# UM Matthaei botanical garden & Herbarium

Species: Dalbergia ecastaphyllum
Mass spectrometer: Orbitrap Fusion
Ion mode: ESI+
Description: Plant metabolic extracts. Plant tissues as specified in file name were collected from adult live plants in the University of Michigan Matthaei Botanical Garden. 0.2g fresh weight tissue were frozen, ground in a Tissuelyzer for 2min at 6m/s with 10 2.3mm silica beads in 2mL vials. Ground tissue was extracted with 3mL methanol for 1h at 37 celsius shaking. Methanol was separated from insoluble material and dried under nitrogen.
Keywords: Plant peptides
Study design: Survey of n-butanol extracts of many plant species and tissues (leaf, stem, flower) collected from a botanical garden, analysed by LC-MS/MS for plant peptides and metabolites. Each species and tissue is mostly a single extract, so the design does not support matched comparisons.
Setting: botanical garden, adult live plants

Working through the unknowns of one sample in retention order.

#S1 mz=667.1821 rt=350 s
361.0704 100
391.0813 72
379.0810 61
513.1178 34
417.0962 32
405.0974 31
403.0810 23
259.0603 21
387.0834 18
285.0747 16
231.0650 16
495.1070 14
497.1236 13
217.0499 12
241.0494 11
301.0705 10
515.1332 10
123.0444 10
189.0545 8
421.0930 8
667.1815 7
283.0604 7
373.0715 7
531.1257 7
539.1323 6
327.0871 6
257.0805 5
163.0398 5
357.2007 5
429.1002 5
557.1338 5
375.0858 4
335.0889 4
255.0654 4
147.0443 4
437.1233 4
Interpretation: Ion C37H31O12+, likely [M+H]+ of C37H30O12; structure open. This scan alone may not settle the call. Estimated probability 0.71.

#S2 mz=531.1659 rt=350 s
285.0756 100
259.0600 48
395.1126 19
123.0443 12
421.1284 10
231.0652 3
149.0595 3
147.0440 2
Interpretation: Ion C30H27O9+, likely [M+H]+ of C30H26O9; structure open. Likely class: Flavonoids. Estimated probability 0.82.
Structure candidates for C30H26O9 [M+H]+, most likely first: Oc1ccc(C2Oc3c(c(O)cc(O)c3C3CC(c4ccc(O)c(O)c4)Oc4cc(O)ccc43)CC2O)cc1 (in silico): 6%; Oc1ccc2c(c1)OC(c1ccc(O)c(O)c1)CC2c1c(O)cc(O)c2c1OC(c1ccc(O)c(O)c1)CC2 (in silico): 4%; Oc1ccc(C2Oc3c(c(O)cc(O)c3C3c4ccc(O)cc4OC(c4ccc(O)cc4)C3O)CC2O)cc1: 3%; none of these: 87%

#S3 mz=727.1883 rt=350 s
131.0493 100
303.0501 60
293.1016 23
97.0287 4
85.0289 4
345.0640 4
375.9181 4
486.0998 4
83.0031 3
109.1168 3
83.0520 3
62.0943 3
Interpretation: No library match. Formula candidates: C23H39N2O24+, score 0.26.

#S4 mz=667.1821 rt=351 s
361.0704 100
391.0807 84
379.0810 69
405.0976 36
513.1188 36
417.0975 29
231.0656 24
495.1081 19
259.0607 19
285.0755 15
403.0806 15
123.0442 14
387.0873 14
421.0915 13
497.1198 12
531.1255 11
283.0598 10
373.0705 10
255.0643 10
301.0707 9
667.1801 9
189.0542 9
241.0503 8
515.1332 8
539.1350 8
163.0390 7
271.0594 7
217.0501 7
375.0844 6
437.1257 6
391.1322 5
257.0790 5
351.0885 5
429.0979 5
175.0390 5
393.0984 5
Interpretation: Tentative composition C37H31O12+. This scan alone may not settle the call. Estimated probability 0.74.

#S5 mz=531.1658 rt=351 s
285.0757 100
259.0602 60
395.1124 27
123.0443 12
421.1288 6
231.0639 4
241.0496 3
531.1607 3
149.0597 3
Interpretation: Ion C30H27O9+, likely [M+H]+ of C30H26O9; structure open. Likely class: Flavonoids. Estimated probability 0.82.
Structure candidates for C30H26O9 [M+H]+, most likely first: Oc1ccc(C2Oc3c(c(O)cc(O)c3C3CC(c4ccc(O)c(O)c4)Oc4cc(O)ccc43)CC2O)cc1 (in silico): 6%; Oc1ccc2c(c1)OC(c1ccc(O)c(O)c1)CC2c1c(O)cc(O)c2c1OC(c1ccc(O)c(O)c1)CC2 (in silico): 4%; Oc1ccc(C2Oc3c(c(O)cc(O)c3C3c4ccc(O)cc4OC(c4ccc(O)cc4)C3O)CC2O)cc1: 3%; none of these: 87%

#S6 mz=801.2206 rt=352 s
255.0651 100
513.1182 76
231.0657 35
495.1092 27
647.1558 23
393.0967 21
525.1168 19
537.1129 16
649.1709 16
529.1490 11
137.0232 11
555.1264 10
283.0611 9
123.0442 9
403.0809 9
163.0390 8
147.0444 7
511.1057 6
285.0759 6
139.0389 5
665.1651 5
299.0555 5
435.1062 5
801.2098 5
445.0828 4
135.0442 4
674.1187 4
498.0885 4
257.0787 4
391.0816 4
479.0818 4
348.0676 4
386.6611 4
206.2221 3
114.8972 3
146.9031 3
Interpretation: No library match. No confident formula. Small ions: 139.0389 C7H7O3+, 123.0442 C7H7O2+.

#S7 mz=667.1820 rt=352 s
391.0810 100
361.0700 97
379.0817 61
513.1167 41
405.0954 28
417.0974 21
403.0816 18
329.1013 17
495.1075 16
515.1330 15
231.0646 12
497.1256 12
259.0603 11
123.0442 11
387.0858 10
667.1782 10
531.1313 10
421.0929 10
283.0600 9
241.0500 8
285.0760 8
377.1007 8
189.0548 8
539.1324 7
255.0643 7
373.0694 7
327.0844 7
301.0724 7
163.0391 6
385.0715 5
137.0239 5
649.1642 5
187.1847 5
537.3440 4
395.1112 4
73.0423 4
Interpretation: Tentative composition C37H31O12+. This scan alone may not settle the call. Estimated probability 0.72.

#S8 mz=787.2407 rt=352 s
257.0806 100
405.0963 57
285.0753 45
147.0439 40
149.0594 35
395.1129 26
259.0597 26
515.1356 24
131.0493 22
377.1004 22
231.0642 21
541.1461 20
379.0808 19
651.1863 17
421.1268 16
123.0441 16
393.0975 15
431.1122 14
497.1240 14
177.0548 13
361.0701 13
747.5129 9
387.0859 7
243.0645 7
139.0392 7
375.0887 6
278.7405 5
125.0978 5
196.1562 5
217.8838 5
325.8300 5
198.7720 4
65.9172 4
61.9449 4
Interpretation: Tentative composition C45H39O13+. Estimated probability 0.64.

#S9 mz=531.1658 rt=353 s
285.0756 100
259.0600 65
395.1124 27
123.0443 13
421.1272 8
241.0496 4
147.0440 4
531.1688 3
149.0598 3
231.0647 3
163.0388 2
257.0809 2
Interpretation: Ion C30H27O9+, likely [M+H]+ of C30H26O9; structure open. Likely class: Flavonoids. Estimated probability 0.82.
Structure candidates for C30H26O9 [M+H]+, most likely first: Oc1ccc(C2Oc3c(c(O)cc(O)c3C3CC(c4ccc(O)c(O)c4)Oc4cc(O)ccc43)CC2O)cc1 (in silico): 6%; Oc1ccc2c(c1)OC(c1ccc(O)c(O)c1)CC2c1c(O)cc(O)c2c1OC(c1ccc(O)c(O)c1)CC2 (in silico): 4%; Oc1ccc(C2Oc3c(c(O)cc(O)c3C3c4ccc(O)cc4OC(c4ccc(O)cc4)C3O)CC2O)cc1: 3%; none of these: 87%

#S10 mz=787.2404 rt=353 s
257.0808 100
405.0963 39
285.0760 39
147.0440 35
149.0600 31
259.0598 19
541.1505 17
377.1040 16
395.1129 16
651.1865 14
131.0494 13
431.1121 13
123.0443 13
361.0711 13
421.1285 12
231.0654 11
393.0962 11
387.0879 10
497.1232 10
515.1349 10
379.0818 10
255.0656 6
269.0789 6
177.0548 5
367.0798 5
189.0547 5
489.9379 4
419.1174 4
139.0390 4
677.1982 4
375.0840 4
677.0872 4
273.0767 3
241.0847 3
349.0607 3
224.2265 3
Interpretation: Tentative composition C45H39O13+. Estimated probability 0.64.

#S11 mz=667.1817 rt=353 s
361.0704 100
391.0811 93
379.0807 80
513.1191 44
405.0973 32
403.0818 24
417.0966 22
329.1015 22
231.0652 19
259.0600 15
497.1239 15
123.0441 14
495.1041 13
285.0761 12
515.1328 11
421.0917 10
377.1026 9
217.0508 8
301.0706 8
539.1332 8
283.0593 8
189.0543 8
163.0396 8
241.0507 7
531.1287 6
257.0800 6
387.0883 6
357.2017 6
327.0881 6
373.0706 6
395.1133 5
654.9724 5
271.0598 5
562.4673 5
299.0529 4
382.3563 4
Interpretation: Ion C37H31O12+, likely [M+H]+ of C37H30O12; structure open. This scan alone may not settle the call. Estimated probability 0.71.

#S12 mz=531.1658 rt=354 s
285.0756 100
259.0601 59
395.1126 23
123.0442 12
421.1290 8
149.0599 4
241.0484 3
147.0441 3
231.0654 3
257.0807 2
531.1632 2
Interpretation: Ion C30H27O9+, likely [M+H]+ of C30H26O9; structure open. Likely class: Flavonoids. Estimated probability 0.82.
Structure candidates for C30H26O9 [M+H]+, most likely first: Oc1ccc(C2Oc3c(c(O)cc(O)c3C3CC(c4ccc(O)c(O)c4)Oc4cc(O)ccc43)CC2O)cc1 (in silico): 6%; Oc1ccc2c(c1)OC(c1ccc(O)c(O)c1)CC2c1c(O)cc(O)c2c1OC(c1ccc(O)c(O)c1)CC2 (in silico): 4%; Oc1ccc(C2Oc3c(c(O)cc(O)c3C3c4ccc(O)cc4OC(c4ccc(O)cc4)C3O)CC2O)cc1: 3%; none of these: 87%

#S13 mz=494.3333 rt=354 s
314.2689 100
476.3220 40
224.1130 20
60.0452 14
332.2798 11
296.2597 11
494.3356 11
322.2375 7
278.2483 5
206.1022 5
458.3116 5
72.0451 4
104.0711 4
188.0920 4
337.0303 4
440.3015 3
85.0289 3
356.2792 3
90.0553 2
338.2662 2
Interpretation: Ion C24H48NO9+, likely [M+H]+ of C24H47NO9; structure open. Estimated probability 0.73.

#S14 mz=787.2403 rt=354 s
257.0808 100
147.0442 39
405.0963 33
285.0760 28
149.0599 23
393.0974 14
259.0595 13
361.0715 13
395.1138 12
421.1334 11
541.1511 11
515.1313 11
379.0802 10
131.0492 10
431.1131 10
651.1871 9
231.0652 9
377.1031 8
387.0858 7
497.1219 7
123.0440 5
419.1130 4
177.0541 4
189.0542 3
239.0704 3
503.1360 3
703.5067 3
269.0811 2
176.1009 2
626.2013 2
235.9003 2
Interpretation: Tentative composition C45H39O13+. Estimated probability 0.64.

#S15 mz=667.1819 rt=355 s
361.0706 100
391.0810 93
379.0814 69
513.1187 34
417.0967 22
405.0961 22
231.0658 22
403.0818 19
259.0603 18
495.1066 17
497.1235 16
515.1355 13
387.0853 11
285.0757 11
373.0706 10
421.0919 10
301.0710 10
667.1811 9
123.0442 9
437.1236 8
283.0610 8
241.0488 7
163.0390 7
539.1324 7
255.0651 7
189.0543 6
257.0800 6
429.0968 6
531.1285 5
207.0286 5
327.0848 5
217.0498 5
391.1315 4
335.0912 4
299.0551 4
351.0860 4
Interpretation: Ion C37H31O12+, likely [M+H]+ of C37H30O12; structure open. This scan alone may not settle the call. Estimated probability 0.72.

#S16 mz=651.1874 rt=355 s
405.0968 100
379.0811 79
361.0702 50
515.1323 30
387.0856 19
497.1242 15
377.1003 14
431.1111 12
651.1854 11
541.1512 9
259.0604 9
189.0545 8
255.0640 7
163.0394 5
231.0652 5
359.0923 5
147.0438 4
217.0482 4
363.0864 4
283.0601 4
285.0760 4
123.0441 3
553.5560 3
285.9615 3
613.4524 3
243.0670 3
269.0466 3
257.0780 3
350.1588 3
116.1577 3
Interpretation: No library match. Formula candidates: C38H27N4O7+, score 0.08.
